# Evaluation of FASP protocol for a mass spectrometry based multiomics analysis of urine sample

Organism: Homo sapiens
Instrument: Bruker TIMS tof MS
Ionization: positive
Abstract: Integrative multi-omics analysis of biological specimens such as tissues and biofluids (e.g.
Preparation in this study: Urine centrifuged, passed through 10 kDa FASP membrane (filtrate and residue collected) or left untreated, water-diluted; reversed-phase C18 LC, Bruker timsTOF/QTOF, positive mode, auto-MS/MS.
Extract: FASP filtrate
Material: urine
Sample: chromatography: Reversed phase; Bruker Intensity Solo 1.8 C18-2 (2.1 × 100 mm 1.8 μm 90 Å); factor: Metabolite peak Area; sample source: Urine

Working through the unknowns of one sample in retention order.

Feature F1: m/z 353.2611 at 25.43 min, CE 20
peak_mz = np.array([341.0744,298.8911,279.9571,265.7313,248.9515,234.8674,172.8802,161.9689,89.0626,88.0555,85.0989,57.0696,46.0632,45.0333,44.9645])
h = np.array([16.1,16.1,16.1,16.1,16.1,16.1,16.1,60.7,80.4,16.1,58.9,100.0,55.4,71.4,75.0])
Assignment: Fragments with one fitting formula: 85.0989 C6H13+, 57.0696 C4H9+, 46.0632 C2H8N+, 45.0333 C2H5O+. No confident formula. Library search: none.

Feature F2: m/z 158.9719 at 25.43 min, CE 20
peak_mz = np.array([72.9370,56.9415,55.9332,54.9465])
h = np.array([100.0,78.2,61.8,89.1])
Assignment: Likely inorganic or metal-containing ion. A better scan would help confirm this.

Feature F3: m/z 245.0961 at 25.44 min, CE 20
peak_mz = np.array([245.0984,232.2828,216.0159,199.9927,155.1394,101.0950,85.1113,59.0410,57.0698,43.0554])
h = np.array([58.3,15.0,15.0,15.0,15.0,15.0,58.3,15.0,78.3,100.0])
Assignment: Fragments with one fitting formula: 57.0698 C4H9+, 43.0554 C3H7+. No confident formula. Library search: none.

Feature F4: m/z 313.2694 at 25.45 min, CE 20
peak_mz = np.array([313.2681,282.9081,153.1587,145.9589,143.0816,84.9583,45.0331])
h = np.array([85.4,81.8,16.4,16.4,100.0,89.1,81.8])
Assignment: Ion formula probably C19H37O3+. A better scan would help confirm this. Much of the strong signal is not assigned to this ion.

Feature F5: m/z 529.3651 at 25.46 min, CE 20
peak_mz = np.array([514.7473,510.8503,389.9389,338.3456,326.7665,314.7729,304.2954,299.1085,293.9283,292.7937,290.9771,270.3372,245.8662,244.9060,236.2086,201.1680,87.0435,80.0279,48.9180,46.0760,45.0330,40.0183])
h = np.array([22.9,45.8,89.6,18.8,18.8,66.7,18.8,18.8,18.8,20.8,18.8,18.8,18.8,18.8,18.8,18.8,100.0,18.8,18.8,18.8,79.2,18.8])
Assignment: Fragments with one fitting formula: 87.0435 C4H7O2+, 45.0330 C2H5O+, 40.0183 C2H2N+. No confident formula. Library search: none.

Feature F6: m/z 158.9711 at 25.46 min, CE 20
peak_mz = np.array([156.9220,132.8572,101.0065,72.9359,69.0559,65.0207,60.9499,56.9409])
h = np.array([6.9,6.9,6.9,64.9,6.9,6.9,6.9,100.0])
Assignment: Likely inorganic or metal-containing ion.

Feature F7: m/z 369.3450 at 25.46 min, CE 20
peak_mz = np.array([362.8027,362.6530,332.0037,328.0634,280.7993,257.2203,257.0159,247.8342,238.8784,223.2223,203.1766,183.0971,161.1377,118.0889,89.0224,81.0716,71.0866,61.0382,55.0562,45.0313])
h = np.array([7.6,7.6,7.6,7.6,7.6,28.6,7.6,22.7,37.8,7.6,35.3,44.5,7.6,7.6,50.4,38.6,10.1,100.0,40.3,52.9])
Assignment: Fragments with one fitting formula: 89.0224 C3H5O3+, 71.0866 C5H11+. No confident formula. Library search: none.

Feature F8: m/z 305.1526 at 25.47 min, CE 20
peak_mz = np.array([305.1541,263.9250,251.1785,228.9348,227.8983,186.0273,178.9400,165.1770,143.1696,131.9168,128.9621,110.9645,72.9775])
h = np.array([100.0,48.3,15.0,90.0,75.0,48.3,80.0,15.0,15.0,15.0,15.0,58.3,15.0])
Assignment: Ion formula probably C12H26NaO7+. This ion alone may not settle the call. Much of the strong signal is not assigned to this ion.

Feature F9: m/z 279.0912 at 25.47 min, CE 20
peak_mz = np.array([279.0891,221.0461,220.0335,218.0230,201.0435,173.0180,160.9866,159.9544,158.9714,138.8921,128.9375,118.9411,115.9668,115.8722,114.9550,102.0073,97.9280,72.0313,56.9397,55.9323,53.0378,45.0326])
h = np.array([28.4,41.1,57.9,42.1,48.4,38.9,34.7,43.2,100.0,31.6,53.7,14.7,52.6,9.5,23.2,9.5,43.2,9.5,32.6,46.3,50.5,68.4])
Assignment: Ion formula probably C18H16OP+. Much of the strong signal is not assigned to this ion.

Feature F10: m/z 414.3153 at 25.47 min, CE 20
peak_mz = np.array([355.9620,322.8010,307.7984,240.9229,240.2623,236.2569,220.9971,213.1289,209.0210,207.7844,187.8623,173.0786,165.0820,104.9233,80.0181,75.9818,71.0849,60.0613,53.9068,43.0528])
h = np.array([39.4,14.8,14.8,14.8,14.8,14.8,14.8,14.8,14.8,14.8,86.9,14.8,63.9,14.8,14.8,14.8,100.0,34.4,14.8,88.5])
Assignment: Fragments with one fitting formula: 71.0849 C5H11+, 43.0528 C3H7+. No confident formula. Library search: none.

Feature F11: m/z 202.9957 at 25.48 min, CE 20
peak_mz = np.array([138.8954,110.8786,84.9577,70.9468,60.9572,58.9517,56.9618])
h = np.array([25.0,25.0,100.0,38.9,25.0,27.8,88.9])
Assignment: Likely inorganic or metal-containing ion.

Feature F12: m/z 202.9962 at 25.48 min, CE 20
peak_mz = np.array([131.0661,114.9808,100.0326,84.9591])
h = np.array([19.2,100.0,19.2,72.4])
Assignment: Likely inorganic or metal-containing ion.

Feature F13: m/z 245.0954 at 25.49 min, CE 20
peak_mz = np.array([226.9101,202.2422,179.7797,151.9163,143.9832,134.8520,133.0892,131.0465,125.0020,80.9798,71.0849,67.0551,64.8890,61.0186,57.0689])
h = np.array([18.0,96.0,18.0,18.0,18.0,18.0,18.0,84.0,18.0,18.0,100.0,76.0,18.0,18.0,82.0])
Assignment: Fragments with one fitting formula: 71.0849 C5H11+, 67.0551 C5H7+, 57.0689 C4H9+. No confident formula. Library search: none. The spectrum may be mixed.

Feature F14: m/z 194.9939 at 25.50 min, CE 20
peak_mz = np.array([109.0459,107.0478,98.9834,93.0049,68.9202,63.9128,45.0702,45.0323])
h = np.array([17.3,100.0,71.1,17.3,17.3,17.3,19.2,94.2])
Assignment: Fragments with one fitting formula: 45.0323 C2H5O+. No confident formula. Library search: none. The spectrum may be mixed.

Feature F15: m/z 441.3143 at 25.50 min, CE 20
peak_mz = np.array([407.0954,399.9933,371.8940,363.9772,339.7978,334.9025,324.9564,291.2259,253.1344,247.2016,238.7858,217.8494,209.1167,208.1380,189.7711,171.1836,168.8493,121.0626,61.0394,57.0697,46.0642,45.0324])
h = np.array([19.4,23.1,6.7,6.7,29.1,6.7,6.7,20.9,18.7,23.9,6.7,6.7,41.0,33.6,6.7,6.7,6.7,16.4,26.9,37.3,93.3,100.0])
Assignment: Ion formula probably C25H45O6+. A better scan would help confirm this. Much of the strong signal is not assigned to this ion.
